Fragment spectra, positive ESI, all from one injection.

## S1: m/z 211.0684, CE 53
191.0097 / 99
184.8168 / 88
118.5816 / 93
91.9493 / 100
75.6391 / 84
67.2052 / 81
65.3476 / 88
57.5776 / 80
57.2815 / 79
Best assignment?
Composition C7H12N2NaO4+; not identified further. Another ion of the same compound would help confirm this. Much of the strong signal is not assigned to this ion. Retention time: 306 s.

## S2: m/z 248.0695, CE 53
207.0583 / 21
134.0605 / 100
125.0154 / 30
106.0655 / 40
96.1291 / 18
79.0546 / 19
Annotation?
Ranked ion formulas (unconfirmed): C8H14N3O4S+ 0.89. If right, neutral C8H13N3O4S, [M+H]+. Assuming C8H14N3O4S+: fragments: 134.0605 C8H8NO+, 106.0655 C7H8N+, 79.0546 C6H7+. Retention time: 272 s.

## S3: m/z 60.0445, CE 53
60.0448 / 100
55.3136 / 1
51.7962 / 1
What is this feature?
Tentative composition C2H6NO+. May be an in-source fragment. Retention time: 259 s.

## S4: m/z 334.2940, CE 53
334.2959 / 100 [precursor]
272.2591 / 41 [C16H34NO2+ loss of C2H6O2]
223.0537 / 11
132.1023 / 25 [C6H14NO2+]
117.9118 / 10
91.9482 / 12
89.1010 / 10
84.0807 / 11 [C5H10N+]
72.0811 / 10 [C4H10N+]
70.0654 / 48 [C4H8N+]
58.8910 / 8
58.0655 / 16 [C3H8N+]
57.0702 / 19 [C4H9+]
Annotation?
Tentatively 2-[2-[decyl-[2-(2-hydroxyethoxy)ethyl]amino]ethoxy]ethanol, CCCCCCCCCCN(CCOCCO)CCOCCO or a related isomer (C18H39NO4, [M+H]+). Retention time: 269 s.
Chance of each structure for C18H39NO4 [M+H]+: 2-[2-[decyl-[2-(2-hydroxyethoxy)ethyl]amino]ethoxy]ethanol, CCCCCCCCCCN(CCOCCO)CCOCCO, p=0.68 | none of these, p=0.32

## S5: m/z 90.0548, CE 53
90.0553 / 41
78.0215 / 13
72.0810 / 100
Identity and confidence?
Tentative composition C3H8NO2+. This scan alone may not settle the call. Much of the strong signal is not assigned to this ion. Retention time: 240 s.

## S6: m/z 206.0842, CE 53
148.0425 / 64 [C5H10NO2S+ loss of C3H6O]
86.0063 / 79 [C3H4NS+ loss of C5H12O3]
59.0496 / 94 [C3H7O+ loss of C5H9NO2S]
58.9954 / 100 [C2H3S+ loss of C6H13NO3]
What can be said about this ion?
Tentative composition C8H16NO3S+. Retention time: 309 s.

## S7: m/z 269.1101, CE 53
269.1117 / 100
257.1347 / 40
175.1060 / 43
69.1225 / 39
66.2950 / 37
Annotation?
Composition C10H18N2NaO5+; not identified further. Another ion of the same compound would help confirm this. Retention time: 312 s.

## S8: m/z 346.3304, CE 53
346.3323 / 100 [precursor]
328.3217 / 2 [C20H42NO2+ loss of H2O]
284.2953 / 38 [C18H38NO+ loss of C2H6O2]
214.8298 / 2
102.0917 / 20 [C5H12NO+]
97.0453 / 2
91.9522 / 3
88.0760 / 36 [C4H10NO+]
71.0858 / 4 [C5H11+]
70.0654 / 34 [C4H8N+]
68.0495 / 2 [C4H6N+]
57.0704 / 16 [C4H9+]
56.0499 / 2 [C3H6N+]
55.0547 / 2 [C4H7+]
Best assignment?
Tentatively 2-[2-(2-hydroxyethoxy)ethyl-tetradecylamino]ethanol, CCCCCCCCCCCCCCN(CCO)CCOCCO or a related isomer (C20H43NO3, [M+H]+). Retention time: 249 s.
Chance of each structure for C20H43NO3 [M+H]+: 2-[2-(2-hydroxyethoxy)ethyl-tetradecylamino]ethanol, CCCCCCCCCCCCCCN(CCO)CCOCCO, p=0.52 | none of these, p=0.48

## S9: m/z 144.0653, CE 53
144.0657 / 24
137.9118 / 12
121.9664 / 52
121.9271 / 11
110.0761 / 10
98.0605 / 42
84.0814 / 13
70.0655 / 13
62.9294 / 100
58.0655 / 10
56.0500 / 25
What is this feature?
Tentative composition C6H10NO3+. Much of the strong signal is not assigned to this ion. Retention time: 319 s.

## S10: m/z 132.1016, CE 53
128.8777 / 19
95.0495 / 23
91.9503 / 29
86.0965 / 100 [C5H12N+ loss of CH2O2]
86.0920 / 21
Annotation?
Ion C6H14NO2+, likely [M+H]+ of C6H13NO2; structure open. Retention time: 259 s.
Chance of each structure for C6H13NO2 [M+H]+: Leucine, CC(C)CC(N)C(=O)O, p=0.34 | Isoleucine, CCC(C)C(N)C(=O)O, p=0.09 | Norleucine, CCCCC(N)C(=O)O, p=0.03 | none of these, p=0.54

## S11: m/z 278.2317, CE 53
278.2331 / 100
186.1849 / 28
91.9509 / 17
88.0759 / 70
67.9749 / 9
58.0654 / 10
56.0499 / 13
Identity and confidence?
No annotation. Retention time: 332 s.

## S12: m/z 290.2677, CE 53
290.2694 / 100 [precursor]
228.2330 / 70 [C14H30NO+ loss of C2H6O2]
186.7942 / 10
102.0915 / 34 [C5H12NO+ loss of C11H24O2]
88.0759 / 33 [C4H10NO+]
70.0653 / 47 [C4H8N+]
62.9408 / 9
57.0702 / 19 [C4H9+]
What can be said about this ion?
Tentatively 2-[decyl-[2-(2-hydroxyethoxy)ethyl]amino]ethanol, CCCCCCCCCCN(CCO)CCOCCO or a related isomer (C16H35NO3, [M+H]+). Class: Organonitrogen compounds. Retention time: 266 s.
Chance of each structure for C16H35NO3 [M+H]+: 2-[decyl-[2-(2-hydroxyethoxy)ethyl]amino]ethanol, CCCCCCCCCCN(CCO)CCOCCO, p=0.68 | none of these, p=0.32

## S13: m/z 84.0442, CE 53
84.0446 / 100 [precursor]
74.0968 / 6
56.0499 / 33 [C3H6N+ loss of CO]
Annotation?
Ion C4H6NO+, likely [M+H]+ of C4H5NO; structure open. The spectrum may be mixed. Retention time: 315 s.

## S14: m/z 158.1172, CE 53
158.1183 / 40 [precursor]
140.1441 / 6
102.9233 / 6
91.9512 / 11
59.0734 / 19
58.0656 / 100 [C3H8N+ loss of C5H8O2]
Best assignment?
Ion C8H16NO2+, likely [M+H]+ of C8H15NO2; structure open. Retention time: 322 s.

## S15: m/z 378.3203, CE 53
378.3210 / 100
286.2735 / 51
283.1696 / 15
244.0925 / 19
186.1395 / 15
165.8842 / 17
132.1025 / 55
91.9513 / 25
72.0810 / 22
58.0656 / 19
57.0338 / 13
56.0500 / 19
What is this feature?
Tentative composition C20H44NO5+. This scan alone may not settle the call. Retention time: 322 s.

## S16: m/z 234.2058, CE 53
234.2071 / 100 [precursor]
190.1204 / 24
186.1859 / 76 [C11H24NO+ loss of CH4O2]
88.0759 / 91 [C4H10NO+ loss of C8H18O2]
74.0598 / 24 [C3H8NO+ loss of C9H20O2]
67.0274 / 18
60.9338 / 17
56.0501 / 26 [C3H6N+ loss of C9H22O3]
50.9666 / 18
What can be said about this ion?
Composition C12H28NO3+; not identified further. Retention time: 318 s.
Chance of each structure: 12-Hydroxy lauric acid, O=C(O)CCCCCCCCCCCO as [M+NH4]+, p=0.30 | methyl 11-hydroxyundecanoate, COC(=O)CCCCCCCCCCO as [M+NH4]+, p=0.06 | N,N-bis(2-hydroxyethyl)octan-1-amine oxide, CCCCCCCC[N+]([O-])(CCO)CCO as [M+H]+, p=0.05 | none of these, p=0.59

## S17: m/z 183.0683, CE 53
163.1916 / 34
161.1428 / 34
101.0600 / 61 [C5H9O2+ loss of CH6O2S]
91.9507 / 48
90.1087 / 31
83.0495 / 100 [C5H7O+ loss of CH8O3S]
78.1124 / 33
72.9374 / 32
57.0431 / 30
57.0339 / 48 [C3H5O+ loss of C3H10O3S]
55.0546 / 64 [C4H7+ loss of C2H8O4S]
What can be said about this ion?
Ion C6H15O4S+, likely [M+H]+ of C6H14O4S; structure open. This scan alone may not settle the call. Retention time: 319 s.

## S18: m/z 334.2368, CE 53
286.2741 / 17
242.2485 / 53
219.1745 / 58 [C15H23O+ loss of C5H9NO2]
203.1436 / 13 [C14H19O+ loss of C6H13NO2]
132.1024 / 18 [C6H14NO2+]
119.0858 / 11 [C9H11+]
105.0704 / 11 [C8H9+]
91.0545 / 10 [C7H7+]
88.0760 / 100 [C4H10NO+]
74.0603 / 10 [C3H8NO+]
70.0654 / 23 [C4H8N+]
58.0656 / 20 [C3H8N+]
57.0704 / 25 [C4H9+]
56.0499 / 24 [C3H6N+]
What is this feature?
Tentative composition C20H32NO3+. This scan alone may not settle the call. The spectrum may be mixed. Retention time: 292 s.

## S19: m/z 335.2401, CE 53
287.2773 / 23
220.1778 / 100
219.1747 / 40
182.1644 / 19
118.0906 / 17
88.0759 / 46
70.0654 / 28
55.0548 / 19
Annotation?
Tentative composition C20H32NO3+. The selected precursor is its M+1 isotope peak. The spectrum may be mixed. Retention time: 302 s.

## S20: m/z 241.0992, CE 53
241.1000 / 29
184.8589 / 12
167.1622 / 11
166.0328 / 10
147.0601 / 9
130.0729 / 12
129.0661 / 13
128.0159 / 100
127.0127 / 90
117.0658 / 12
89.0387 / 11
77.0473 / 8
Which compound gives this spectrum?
No annotation. Retention time: 308 s.

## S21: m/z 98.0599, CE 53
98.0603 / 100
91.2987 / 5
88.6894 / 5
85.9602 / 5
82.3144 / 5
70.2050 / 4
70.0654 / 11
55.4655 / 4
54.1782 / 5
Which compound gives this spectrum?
Composition C5H8NO+; not identified further. This scan alone may not settle the call. Retention time: 292 s.

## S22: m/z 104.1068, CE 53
104.1073 / 100 [precursor]
91.9499 / 4
60.0812 / 63 [C3H10N+ loss of C2H4O]
59.0734 / 6
58.0656 / 41 [C3H8N+ loss of C2H6O]
What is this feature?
Tentatively Choline, C[N+](C)(C)CCO or a related isomer (C5H14NO, [M]+). Class: Organonitrogen compounds. Retention time: 328 s.
Chance of each structure for C5H14NO [M]+: Choline, C[N+](C)(C)CCO, p=0.47 | none of these, p=0.53

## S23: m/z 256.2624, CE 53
256.2641 / 100 [precursor]
119.0077 / 9
106.8659 / 8
102.0914 / 13 [C5H12NO+ loss of C11H22]
88.0761 / 19 [C4H10NO+ loss of C12H24]
70.0654 / 27 [C4H8N+ loss of C12H26O]
57.0702 / 10 [C4H9+ loss of C12H25NO]
What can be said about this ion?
Tentatively 4-Dodecylmorpholine, CCCCCCCCCCCCN1CCOCC1 or a related isomer (C16H33NO, [M+H]+). Class: Organonitrogen compounds. Retention time: 266 s.
Chance of each structure: 4-Dodecylmorpholine, CCCCCCCCCCCCN1CCOCC1 as [M+H]+, p=0.56 | Lauryldiethanolamine, CCCCCCCCCCCCN(CCO)CCO as [M+H-H2O]+, p=0.13 | none of these, p=0.31

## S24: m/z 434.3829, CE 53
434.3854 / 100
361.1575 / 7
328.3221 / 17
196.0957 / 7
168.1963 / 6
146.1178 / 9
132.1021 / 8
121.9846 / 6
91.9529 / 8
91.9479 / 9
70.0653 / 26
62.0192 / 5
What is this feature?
Unknown. Retention time: 276 s.

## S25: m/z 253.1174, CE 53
158.0952 / 7
144.0658 / 31 [C6H10NO3+ loss of C6H7NO]
132.0805 / 7 [C9H10N+ loss of C3H7NO4]
130.0660 / 11 [C9H8N+ loss of C3H9NO4]
120.0817 / 8 [C8H10N+ loss of C4H7NO4]
119.9120 / 6
117.0575 / 9
103.0547 / 9 [C8H7+ loss of C4H10N2O4]
98.0602 / 100 [C5H8NO+ loss of C7H9NO3]
56.0499 / 18 [C3H6N+ loss of C9H11NO4]
56.0135 / 37 [C2H2NO+ loss of C10H15NO3]
55.0546 / 13 [C4H7+ loss of C8H10N2O4]
What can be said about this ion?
Tentative composition C12H17N2O4+. Retention time: 315 s.

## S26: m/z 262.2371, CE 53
262.2381 / 100 [precursor]
256.2615 / 4
244.2262 / 6
200.2014 / 49 [C12H26NO+ loss of C2H6O2]
182.0407 / 4
119.0510 / 4
113.0510 / 4
102.0915 / 19 [C5H12NO+ loss of C9H20O2]
88.0759 / 33 [C4H10NO+ loss of C10H22O2]
71.0856 / 5 [C5H11+ loss of C9H21NO3]
70.0654 / 30 [C4H8N+ loss of C10H24O3]
57.0703 / 14 [C4H9+]
What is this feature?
Tentatively 2-[2-(2-hydroxyethoxy)ethyl-octylamino]ethanol, CCCCCCCCN(CCO)CCOCCO (C14H31NO3, [M+H]+). Retention time: 282 s.
Chance of each structure for C14H31NO3 [M+H]+: 2-[2-(2-hydroxyethoxy)ethyl-octylamino]ethanol, CCCCCCCCN(CCO)CCOCCO, p=0.69 | none of these, p=0.31

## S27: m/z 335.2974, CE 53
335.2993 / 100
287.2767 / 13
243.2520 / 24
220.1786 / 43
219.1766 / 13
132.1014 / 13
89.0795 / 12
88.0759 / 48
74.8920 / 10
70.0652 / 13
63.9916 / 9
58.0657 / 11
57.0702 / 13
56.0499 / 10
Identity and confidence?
No annotation. Retention time: 295 s.

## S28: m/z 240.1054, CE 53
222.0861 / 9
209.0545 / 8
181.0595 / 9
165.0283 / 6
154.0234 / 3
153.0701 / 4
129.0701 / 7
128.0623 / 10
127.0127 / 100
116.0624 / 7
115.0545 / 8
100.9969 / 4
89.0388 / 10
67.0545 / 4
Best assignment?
Tentative composition C13H17ClNO+. The selected precursor is its M+2 isotope peak. The spectrum may be mixed. Retention time: 239 s.

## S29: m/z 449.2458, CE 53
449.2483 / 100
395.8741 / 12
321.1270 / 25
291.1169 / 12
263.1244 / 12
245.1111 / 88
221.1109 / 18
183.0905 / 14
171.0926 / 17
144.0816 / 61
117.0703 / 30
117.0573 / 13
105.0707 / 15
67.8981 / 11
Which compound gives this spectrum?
Ranked ion formulas (unconfirmed): C24H37N2O4S+ 0.49. Retention time: 272 s.

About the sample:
Source: Rattus norvegicus
Acquired on: Thermo Q Exactive Orbitrap
Study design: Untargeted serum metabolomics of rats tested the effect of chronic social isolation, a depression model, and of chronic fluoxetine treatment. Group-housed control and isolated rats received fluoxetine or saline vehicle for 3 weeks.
Sample: time: 3 weeks treatment; dose: 15 mg/kg/day; treatment: fluoxetine; health: control (group housed); material: serum
Dataset: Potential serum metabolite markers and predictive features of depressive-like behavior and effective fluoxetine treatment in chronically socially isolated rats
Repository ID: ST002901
